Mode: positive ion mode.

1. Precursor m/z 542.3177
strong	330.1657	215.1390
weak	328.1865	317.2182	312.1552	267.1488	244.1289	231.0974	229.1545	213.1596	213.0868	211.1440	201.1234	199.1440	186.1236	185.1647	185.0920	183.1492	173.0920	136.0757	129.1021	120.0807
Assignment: C25H44N5O8+; most likely C25H43N5O8 as [M+H]+. No structure assigned. Estimated probability 0.80. RT = 2.5 min.
Chance of each structure for C25H43N5O8 [M+H]+: CC(C)CC(N)C(=O)NC(CC(=O)O)C(=O)NC(C(=O)N1CCCC1C(=O)NC(C(=O)O)C(C)C)C(C)C, p=0.29; CC(C)C(NC(=O)C1CCCN1C(=O)C(NC(=O)C(NC(=O)C(N)CCC(=O)O)C(C)C)C(C)C)C(=O)O, p=0.11; CC(C)C(NC(=O)C1CCCN1C(=O)C(NC(=O)C(NC(=O)CCC(N)C(=O)O)C(C)C)C(C)C)C(=O)O (in silico), p=0.03; none of these, p=0.57
Annotated peaks: m/z 120.0807 C8H10N+; m/z 129.1021 C6H13N2O+; m/z 136.0757 C8H10NO+; m/z 173.0920 C7H13N2O3+; m/z 183.1492 C10H19N2O+; m/z 185.0920 C8H13N2O3+; m/z 185.1647 C10H21N2O+; m/z 186.1236 C8H16N3O2+; m/z 199.1440 C10H19N2O2+; m/z 201.1234 C9H17N2O3+; m/z 211.1440 C11H19N2O2+; m/z 213.0868 C9H13N2O4+; m/z 213.1596 C11H21N2O2+; m/z 215.1390 C10H19N2O3+; m/z 229.1545 C11H21N2O3+; m/z 231.0974 C9H15N2O5+; m/z 244.1289 C10H18N3O4+; m/z 267.1488 C17H19N2O+; m/z 312.1552 C14H22N3O5+; m/z 317.2182 C14H29N4O4+; m/z 328.1865 C15H26N3O5+; m/z 330.1657 C14H24N3O6+

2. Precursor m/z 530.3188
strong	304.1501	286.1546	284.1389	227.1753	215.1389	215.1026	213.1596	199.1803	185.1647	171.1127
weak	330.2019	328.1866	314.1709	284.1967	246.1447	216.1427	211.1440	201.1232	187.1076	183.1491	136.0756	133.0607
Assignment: Tentative composition C24H44N5O8+. Estimated probability 0.57. RT = 2.7 min.
Annotated peaks: m/z 133.0607 C4H9N2O3+; m/z 136.0756 C8H10NO+; m/z 171.1127 C8H15N2O2+; m/z 183.1491 C10H19N2O+; m/z 185.1647 C10H21N2O+; m/z 187.1076 C8H15N2O3+; m/z 199.1803 C11H23N2O+; m/z 201.1232 C9H17N2O3+; m/z 211.1440 C11H19N2O2+; m/z 213.1596 C11H21N2O2+; m/z 215.1026 C9H15N2O4+; m/z 215.1389 C10H19N2O3+; m/z 227.1753 C12H23N2O2+; m/z 246.1447 C10H20N3O4+; m/z 284.1389 C16H18N3O2+; m/z 284.1967 C14H26N3O3+; m/z 286.1546 C16H20N3O2+; m/z 304.1501 C12H22N3O6+; m/z 314.1709 C14H24N3O5+; m/z 328.1866 C15H26N3O5+; m/z 330.2019 C15H28N3O5+

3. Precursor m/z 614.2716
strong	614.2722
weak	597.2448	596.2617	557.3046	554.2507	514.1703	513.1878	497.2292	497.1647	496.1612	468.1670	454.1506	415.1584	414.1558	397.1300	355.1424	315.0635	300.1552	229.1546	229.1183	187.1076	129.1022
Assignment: Ranked ion formulas (unconfirmed): C31H40N3O10+ (92% of fragment height). Precursor loses NH3 to 597.2448, H2O to 596.2617. RT = 2.1 min

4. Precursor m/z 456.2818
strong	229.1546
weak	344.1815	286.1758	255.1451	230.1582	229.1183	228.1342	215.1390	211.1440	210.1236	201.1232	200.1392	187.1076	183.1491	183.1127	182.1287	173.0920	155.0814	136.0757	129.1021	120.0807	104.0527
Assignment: C21H38N5O6+; most likely C21H37N5O6 as [M+H]+. No structure assigned. Estimated probability 0.82. RT = 2.3 min.
Annotated peaks: m/z 120.0807 C8H10N+; m/z 173.0920 C7H13N2O3+; m/z 182.1287 C9H16N3O+; m/z 183.1127 C9H15N2O2+; m/z 183.1491 C10H19N2O+; m/z 200.1392 C9H18N3O2+; m/z 210.1236 C10H16N3O2+; m/z 211.1440 C11H19N2O2+; m/z 215.1390 C10H19N2O3+; m/z 228.1342 C10H18N3O3+; m/z 229.1546 C11H21N2O3+; m/z 344.1815 C15H26N3O6+

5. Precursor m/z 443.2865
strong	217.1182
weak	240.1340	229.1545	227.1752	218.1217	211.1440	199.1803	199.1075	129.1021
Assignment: C21H39N4O6+; most likely C21H38N4O6 as [M+H]+. No structure assigned. Estimated probability 0.76. RT = 2.2 min.
Annotated peaks: m/z 199.1075 C9H15N2O3+; m/z 199.1803 C11H23N2O+; m/z 217.1182 C9H17N2O4+; m/z 229.1545 C11H21N2O3+

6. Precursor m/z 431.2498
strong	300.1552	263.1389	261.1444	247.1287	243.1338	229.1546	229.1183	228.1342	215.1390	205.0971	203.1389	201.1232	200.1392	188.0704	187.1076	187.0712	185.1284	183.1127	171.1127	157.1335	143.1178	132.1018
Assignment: Tentative composition C19H35N4O7+. Estimated probability 0.78. RT = 2.4 min.
Annotated peaks: m/z 132.1018 C6H14NO2+; m/z 143.1178 C7H15N2O+; m/z 157.1335 C8H17N2O+; m/z 171.1127 C8H15N2O2+; m/z 183.1127 C9H15N2O2+; m/z 185.1284 C9H17N2O2+; m/z 187.0712 C7H11N2O4+; m/z 187.1076 C8H15N2O3+; m/z 188.0704 C11H10NO2+; m/z 200.1392 C9H18N3O2+; m/z 201.1232 C9H17N2O3+; m/z 203.1389 C9H19N2O3+; m/z 205.0971 C11H13N2O2+; m/z 215.1390 C10H19N2O3+; m/z 228.1342 C10H18N3O3+; m/z 229.1183 C10H17N2O4+; m/z 229.1546 C11H21N2O3+; m/z 243.1338 C11H19N2O4+; m/z 247.1287 C10H19N2O5+; m/z 261.1444 C11H21N2O5+; m/z 300.1552 C13H22N3O5+

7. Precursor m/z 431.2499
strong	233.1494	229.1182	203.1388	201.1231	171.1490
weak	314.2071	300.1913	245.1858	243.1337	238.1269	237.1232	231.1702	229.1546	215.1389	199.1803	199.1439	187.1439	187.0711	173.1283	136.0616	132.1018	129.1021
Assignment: C19H35N4O7+; most likely C19H34N4O7 as [M+H]+. No structure assigned. This scan alone may not settle the call. Estimated probability 0.91. RT = 2.5 min.
Annotated peaks: m/z 129.1021 C6H13N2O+; m/z 132.1018 C6H14NO2+; m/z 171.1490 C9H19N2O+; m/z 173.1283 C8H17N2O2+; m/z 187.0711 C7H11N2O4+; m/z 187.1439 C9H19N2O2+; m/z 199.1439 C10H19N2O2+; m/z 199.1803 C11H23N2O+; m/z 201.1231 C9H17N2O3+; m/z 203.1388 C9H19N2O3+; m/z 215.1389 C10H19N2O3+; m/z 229.1182 C10H17N2O4+; m/z 229.1546 C11H21N2O3+; m/z 231.1702 C11H23N2O3+; m/z 233.1494 C10H21N2O4+; m/z 237.1232 C12H17N2O3+; m/z 243.1337 C11H19N2O4+; m/z 245.1858 C12H25N2O3+; m/z 300.1913 C14H26N3O4+; m/z 314.2071 C15H28N3O4+

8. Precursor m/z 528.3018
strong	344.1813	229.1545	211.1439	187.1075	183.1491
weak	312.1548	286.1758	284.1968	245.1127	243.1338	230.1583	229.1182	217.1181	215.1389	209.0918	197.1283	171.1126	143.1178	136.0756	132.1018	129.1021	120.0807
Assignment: C24H42N5O8+; most likely C24H41N5O8 as [M+H]+. No structure assigned. Estimated probability 0.82. RT = 2.4 min.
Annotated peaks: m/z 120.0807 C8H10N+; m/z 129.1021 C6H13N2O+; m/z 132.1018 C6H14NO2+; m/z 136.0756 C8H10NO+; m/z 143.1178 C7H15N2O+; m/z 171.1126 C8H15N2O2+; m/z 183.1491 C10H19N2O+; m/z 187.1075 C8H15N2O3+; m/z 197.1283 C10H17N2O2+; m/z 209.0918 C10H13N2O3+; m/z 211.1439 C11H19N2O2+; m/z 215.1389 C10H19N2O3+; m/z 217.1181 C9H17N2O4+; m/z 229.1182 C10H17N2O4+; m/z 229.1545 C11H21N2O3+; m/z 243.1338 C11H19N2O4+; m/z 245.1127 C10H17N2O5+; m/z 284.1968 C14H26N3O3+; m/z 286.1758 C13H24N3O4+; m/z 312.1548 C14H22N3O5+; m/z 344.1813 C15H26N3O6+

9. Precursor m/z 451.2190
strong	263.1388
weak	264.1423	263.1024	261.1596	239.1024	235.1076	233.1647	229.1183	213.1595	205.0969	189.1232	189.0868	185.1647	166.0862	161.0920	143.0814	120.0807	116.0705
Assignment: C21H31N4O7+; most likely C21H30N4O7 as [M+H]+. No structure assigned. Estimated probability 0.80. RT = 2.2 min.
Annotated peaks: m/z 120.0807 C8H10N+; m/z 161.0920 C6H13N2O3+; m/z 185.1647 C10H21N2O+; m/z 233.1647 C14H21N2O+; m/z 235.1076 C12H15N2O3+; m/z 263.1024 C13H15N2O4+; m/z 263.1388 C14H19N2O3+

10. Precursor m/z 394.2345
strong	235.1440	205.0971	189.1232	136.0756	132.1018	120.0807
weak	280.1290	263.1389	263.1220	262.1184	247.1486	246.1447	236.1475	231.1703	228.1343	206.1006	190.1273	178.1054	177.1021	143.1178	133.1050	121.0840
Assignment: C20H32N3O5+; most likely C20H31N3O5 as [M+H]+. No structure assigned. This scan alone may not settle the call. Estimated probability 0.90. RT = 2.6 min.
Annotated peaks: m/z 120.0807 C8H10N+; m/z 132.1018 C6H14NO2+; m/z 136.0756 C8H10NO+; m/z 143.1178 C7H15N2O+; m/z 177.1021 C10H13N2O+; m/z 189.1232 C8H17N2O3+; m/z 205.0971 C11H13N2O2+; m/z 228.1343 C10H18N3O3+; m/z 231.1703 C11H23N2O3+; m/z 235.1440 C13H19N2O2+; m/z 246.1447 C10H20N3O4+; m/z 262.1184 C13H16N3O3+; m/z 263.1389 C14H19N2O3+

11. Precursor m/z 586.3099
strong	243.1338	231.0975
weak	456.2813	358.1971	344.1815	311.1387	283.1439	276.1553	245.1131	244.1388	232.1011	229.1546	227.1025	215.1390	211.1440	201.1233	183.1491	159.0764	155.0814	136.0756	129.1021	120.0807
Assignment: C26H44N5O10+; most likely C26H43N5O10 as [M+H]+. No structure assigned. Estimated probability 0.72. RT = 2.7 min.
Chance of each structure for C26H43N5O10 [M+H]+: CCC(C)C(NC(=O)C(N)CCC(=O)O)C(=O)NC(CC(C)C)C(=O)N1CCCC1C(=O)NC(CC(=O)O)C(=O)O (in silico), p=0.05; CCC(C)C(NC(=O)C(N)CCC(=O)O)C(=O)NC(C(=O)N1CCCC1C(=O)NC(CC(=O)O)C(=O)O)C(C)CC (in silico), p=0.04; CC(C)CC(N)C(=O)NC(CCC(=O)O)C(=O)NC(CC(C)C)C(=O)N1CCCC1C(=O)NC(CC(=O)O)C(=O)O (in silico), p=0.03; none of these, p=0.88
Annotated peaks: m/z 120.0807 C8H10N+; m/z 129.1021 C6H13N2O+; m/z 159.0764 C6H11N2O3+; m/z 183.1491 C10H19N2O+; m/z 211.1440 C11H19N2O2+; m/z 215.1390 C10H19N2O3+; m/z 229.1546 C11H21N2O3+; m/z 231.0975 C9H15N2O5+; m/z 243.1338 C11H19N2O4+; m/z 283.1439 C17H19N2O2+; m/z 344.1815 C15H26N3O6+

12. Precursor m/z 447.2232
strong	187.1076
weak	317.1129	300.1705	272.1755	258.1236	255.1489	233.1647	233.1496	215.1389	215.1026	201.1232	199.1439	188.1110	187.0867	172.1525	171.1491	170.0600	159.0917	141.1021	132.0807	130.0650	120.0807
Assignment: C22H31N4O6+; most likely C22H30N4O6 as [M+H]+. No structure assigned. This scan alone may not settle the call. Estimated probability 0.79. RT = 2.4 min.
Chance of each structure for C22H30N4O6 [M+H]+: NC(CO)C(=O)N1CCCC1C(=O)N1CCCC1C(=O)NC(Cc1ccccc1)C(=O)O (in silico), p=0.11; none of these, p=0.89
Annotated peaks: m/z 120.0807 C8H10N+; m/z 141.1021 C7H13N2O+; m/z 159.0917 C10H11N2+; m/z 171.1491 C9H19N2O+; m/z 187.0867 C11H11N2O+; m/z 187.1076 C8H15N2O3+; m/z 215.1026 C9H15N2O4+; m/z 233.1496 C10H21N2O4+; m/z 233.1647 C14H21N2O+; m/z 255.1489 C16H19N2O+; m/z 258.1236 C14H16N3O2+; m/z 272.1755 C16H22N3O+; m/z 300.1705 C17H22N3O2+

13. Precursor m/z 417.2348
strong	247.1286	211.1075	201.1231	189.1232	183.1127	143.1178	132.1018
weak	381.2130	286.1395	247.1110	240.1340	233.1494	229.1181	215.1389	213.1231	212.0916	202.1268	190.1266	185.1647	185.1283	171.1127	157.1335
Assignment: Tentative composition C18H33N4O7+. Estimated probability 0.59. RT = 2.2 min.
Annotated peaks: m/z 132.1018 C6H14NO2+; m/z 143.1178 C7H15N2O+; m/z 157.1335 C8H17N2O+; m/z 171.1127 C8H15N2O2+; m/z 183.1127 C9H15N2O2+; m/z 185.1283 C9H17N2O2+; m/z 185.1647 C10H21N2O+; m/z 189.1232 C8H17N2O3+; m/z 201.1231 C9H17N2O3+; m/z 211.1075 C10H15N2O3+; m/z 213.1231 C10H17N2O3+; m/z 215.1389 C10H19N2O3+; m/z 229.1181 C10H17N2O4+; m/z 233.1494 C10H21N2O4+; m/z 240.1340 C11H18N3O3+; m/z 247.1286 C10H19N2O5+; m/z 286.1395 C12H20N3O5+; m/z 381.2130 C18H29N4O5+ loss of 2 H2O

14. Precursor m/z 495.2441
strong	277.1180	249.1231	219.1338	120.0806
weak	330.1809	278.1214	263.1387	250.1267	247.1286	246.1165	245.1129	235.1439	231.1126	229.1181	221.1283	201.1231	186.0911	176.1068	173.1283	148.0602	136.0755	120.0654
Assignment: Tentative composition C23H35N4O8+. Estimated probability 0.86. RT = 2.1 min.
Annotated peaks: m/z 120.0654 C4H10NO3+; m/z 120.0806 C8H10N+; m/z 136.0755 C8H10NO+; m/z 148.0602 C5H10NO4+; m/z 176.1068 C11H14NO+; m/z 186.0911 C12H12NO+; m/z 201.1231 C9H17N2O3+; m/z 219.1338 C9H19N2O4+; m/z 221.1283 C12H17N2O2+; m/z 229.1181 C10H17N2O4+; m/z 231.1126 C13H15N2O2+; m/z 235.1439 C13H19N2O2+; m/z 245.1129 C10H17N2O5+; m/z 247.1286 C10H19N2O5+; m/z 249.1231 C13H17N2O3+; m/z 263.1387 C14H19N2O3+; m/z 277.1180 C14H17N2O4+; m/z 330.1809 C18H24N3O3+

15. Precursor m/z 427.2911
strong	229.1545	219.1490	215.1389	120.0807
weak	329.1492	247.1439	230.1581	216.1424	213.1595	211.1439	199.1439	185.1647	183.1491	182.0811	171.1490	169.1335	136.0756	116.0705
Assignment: C21H39N4O5+; most likely C21H38N4O5 as [M+H]+. No structure assigned. Estimated probability 0.87. RT = 2.6 min.
Chance of each structure for C21H38N4O5 [M+H]+: CCC(C)C(NC(=O)C(N)C(C)C)C(=O)N1CCCC1C(=O)NC(C(=O)O)C(C)C (in silico), p=0.06; CC(C)CC(NC(=O)C(N)C(C)C)C(=O)N1CCCC1C(=O)NC(C(=O)O)C(C)C, p=0.06; none of these, p=0.88
Annotated peaks: m/z 120.0807 C8H10N+; m/z 171.1490 C9H19N2O+; m/z 183.1491 C10H19N2O+; m/z 185.1647 C10H21N2O+; m/z 215.1389 C10H19N2O3+; m/z 219.1490 C13H19N2O+; m/z 229.1545 C11H21N2O3+

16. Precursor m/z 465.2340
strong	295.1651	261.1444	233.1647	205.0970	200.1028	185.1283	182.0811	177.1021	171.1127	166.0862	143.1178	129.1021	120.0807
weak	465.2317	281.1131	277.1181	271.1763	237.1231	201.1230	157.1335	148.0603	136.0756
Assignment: C22H33N4O7+; most likely C22H32N4O7 as [M+H]+. No structure assigned. Estimated probability 0.77. RT = 2.5 min.
Annotated peaks: m/z 120.0807 C8H10N+; m/z 129.1021 C6H13N2O+; m/z 136.0756 C8H10NO+; m/z 143.1178 C7H15N2O+; m/z 148.0603 C5H10NO4+; m/z 157.1335 C8H17N2O+; m/z 166.0862 C9H12NO2+; m/z 171.1127 C8H15N2O2+; m/z 177.1021 C10H13N2O+; m/z 182.0811 C9H12NO3+; m/z 185.1283 C9H17N2O2+; m/z 200.1028 C8H14N3O3+; m/z 201.1230 C9H17N2O3+; m/z 205.0970 C11H13N2O2+; m/z 233.1647 C14H21N2O+; m/z 237.1231 C12H17N2O3+; m/z 261.1444 C11H21N2O5+; m/z 271.1763 C12H23N4O3+; m/z 277.1181 C14H17N2O4+; m/z 281.1131 C13H17N2O5+; m/z 295.1651 C15H23N2O4+; m/z 465.2317 C22H33N4O7+ (precursor)

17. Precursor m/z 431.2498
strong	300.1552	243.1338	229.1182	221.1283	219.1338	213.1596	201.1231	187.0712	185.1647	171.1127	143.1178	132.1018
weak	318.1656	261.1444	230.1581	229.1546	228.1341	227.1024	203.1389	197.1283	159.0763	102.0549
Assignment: C19H35N4O7+; most likely C19H34N4O7 as [M+H]+. No structure assigned. Estimated probability 0.87. RT = 2.3 min.
Annotated peaks: m/z 102.0549 C4H8NO2+; m/z 132.1018 C6H14NO2+; m/z 143.1178 C7H15N2O+; m/z 159.0763 C6H11N2O3+; m/z 171.1127 C8H15N2O2+; m/z 185.1647 C10H21N2O+; m/z 187.0712 C7H11N2O4+; m/z 197.1283 C10H17N2O2+; m/z 201.1231 C9H17N2O3+; m/z 203.1389 C9H19N2O3+; m/z 213.1596 C11H21N2O2+; m/z 219.1338 C9H19N2O4+; m/z 221.1283 C12H17N2O2+; m/z 227.1024 C10H15N2O4+; m/z 228.1341 C10H18N3O3+; m/z 229.1182 C10H17N2O4+; m/z 229.1546 C11H21N2O3+; m/z 243.1338 C11H19N2O4+; m/z 261.1444 C11H21N2O5+; m/z 300.1552 C13H22N3O5+; m/z 318.1656 C13H24N3O6+

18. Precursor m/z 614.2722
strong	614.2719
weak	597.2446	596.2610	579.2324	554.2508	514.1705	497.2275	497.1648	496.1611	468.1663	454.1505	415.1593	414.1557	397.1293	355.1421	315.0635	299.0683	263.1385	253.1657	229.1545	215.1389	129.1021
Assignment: Ranked ion formulas (unconfirmed): C31H40N3O10+ (96% of fragment height). Precursor loses NH3 to 597.2446, H2O to 596.2610. RT = 2.2 min

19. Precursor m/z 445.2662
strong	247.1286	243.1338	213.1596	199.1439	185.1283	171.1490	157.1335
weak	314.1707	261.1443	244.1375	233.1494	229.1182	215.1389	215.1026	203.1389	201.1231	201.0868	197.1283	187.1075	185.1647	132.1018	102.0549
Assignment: C20H37N4O7+; most likely C20H36N4O7 as [M+H]+. No structure assigned. Likely class: Polypeptides. This scan alone may not settle the call. Estimated probability 0.92. RT = 2.4 min.
Annotated peaks: m/z 102.0549 C4H8NO2+; m/z 132.1018 C6H14NO2+; m/z 157.1335 C8H17N2O+; m/z 171.1490 C9H19N2O+; m/z 185.1283 C9H17N2O2+; m/z 185.1647 C10H21N2O+; m/z 187.1075 C8H15N2O3+; m/z 197.1283 C10H17N2O2+; m/z 199.1439 C10H19N2O2+; m/z 201.0868 C8H13N2O4+; m/z 201.1231 C9H17N2O3+; m/z 203.1389 C9H19N2O3+; m/z 213.1596 C11H21N2O2+; m/z 215.1026 C9H15N2O4+; m/z 215.1389 C10H19N2O3+; m/z 229.1182 C10H17N2O4+; m/z 233.1494 C10H21N2O4+; m/z 243.1338 C11H19N2O4+; m/z 247.1286 C10H19N2O5+; m/z 261.1443 C11H21N2O5+; m/z 314.1707 C14H24N3O5+

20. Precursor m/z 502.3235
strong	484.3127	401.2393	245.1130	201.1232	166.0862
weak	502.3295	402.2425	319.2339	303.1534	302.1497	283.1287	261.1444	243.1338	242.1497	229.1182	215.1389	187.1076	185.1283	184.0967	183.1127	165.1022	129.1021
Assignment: Tentatively NCCCCCN(O)C(=O)CCC(=O)NCCCCCN(O)C(=O)CCC(=O)NCCCCC=O or a related isomer (C23H43N5O7, [M+H]+). Estimated probability 0.52. RT = 2.4 min.
Chance of each structure for C23H43N5O7 [M+H]+: NCCCCCN(O)C(=O)CCC(=O)NCCCCCN(O)C(=O)CCC(=O)NCCCCC=O, p=0.29; none of these, p=0.71
Annotated peaks: m/z 129.1021 C6H13N2O+; m/z 165.1022 C9H13N2O+; m/z 166.0862 C9H12NO2+; m/z 183.1127 C9H15N2O2+; m/z 184.0967 C9H14NO3+; m/z 185.1283 C9H17N2O2+; m/z 187.1076 C8H15N2O3+; m/z 201.1232 C9H17N2O3+; m/z 215.1389 C10H19N2O3+; m/z 229.1182 C10H17N2O4+; m/z 242.1497 C11H20N3O3+; m/z 243.1338 C11H19N2O4+; m/z 245.1130 C10H17N2O5+; m/z 261.1444 C11H21N2O5+; m/z 283.1287 C13H19N2O5+; m/z 319.2339 C14H31N4O4+; m/z 401.2393 C18H33N4O6+; m/z 484.3127 C23H42N5O6+ loss of H2O; m/z 502.3295 C23H44N5O7+ (precursor)

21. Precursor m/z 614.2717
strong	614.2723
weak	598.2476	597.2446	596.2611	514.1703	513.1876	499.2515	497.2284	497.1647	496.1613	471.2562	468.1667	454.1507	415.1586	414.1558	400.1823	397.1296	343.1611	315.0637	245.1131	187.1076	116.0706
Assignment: Ranked ion formulas (unconfirmed): C31H40N3O10+ (92% of fragment height). Precursor loses NH3 to 597.2446, H2O to 596.2611. Fragments with one fitting formula: 116.0706 C5H10NO2+. RT = 2.0 min

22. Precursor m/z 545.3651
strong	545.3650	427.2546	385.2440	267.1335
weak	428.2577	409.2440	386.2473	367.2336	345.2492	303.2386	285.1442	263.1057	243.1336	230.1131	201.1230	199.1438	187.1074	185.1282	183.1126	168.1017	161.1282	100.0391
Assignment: Tentatively CC(=O)N(O)CCCCCNC(=O)CCC(=O)NCCCCCNC(=O)CCC(=O)N(O)CCCCCN or a related isomer (C25H48N6O7, [M+H]+). Likely class: Fatty Acyls. Estimated probability 0.52. RT = 2.1 min.
Chance of each structure for C25H48N6O7 [M+H]+: CC(=O)N(O)CCCCCNC(=O)CCC(=O)NCCCCCNC(=O)CCC(=O)N(O)CCCCCN, p=0.28; CC(=O)N(O)CCCCCNC(=O)CCC(=O)N(O)CCCCCNC(=O)CCC(=O)NCCCCCN, p=0.12; none of these, p=0.60
Annotated peaks: m/z 161.1282 C7H17N2O2+; m/z 168.1017 C9H14NO2+; m/z 183.1126 C9H15N2O2+; m/z 185.1282 C9H17N2O2+; m/z 201.1230 C9H17N2O3+; m/z 243.1336 C11H19N2O4+; m/z 267.1335 C13H19N2O4+; m/z 285.1442 C13H21N2O5+; m/z 303.2386 C14H31N4O3+; m/z 345.2492 C16H33N4O4+; m/z 367.2336 C18H31N4O4+; m/z 385.2440 C18H33N4O5+; m/z 427.2546 C20H35N4O6+; m/z 545.3650 C25H49N6O7+ (precursor)

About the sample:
Organism: Streptomyces sp.
Acquired on: Q Exactive
Study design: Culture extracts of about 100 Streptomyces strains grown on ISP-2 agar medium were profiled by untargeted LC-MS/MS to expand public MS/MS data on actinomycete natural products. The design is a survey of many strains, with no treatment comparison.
This injection: extract: methanol; time: 14 days; material: culture extract; medium: ISP-2 agar; method: C18 reversed phase, positive mode DDA, Q Exactive
Title: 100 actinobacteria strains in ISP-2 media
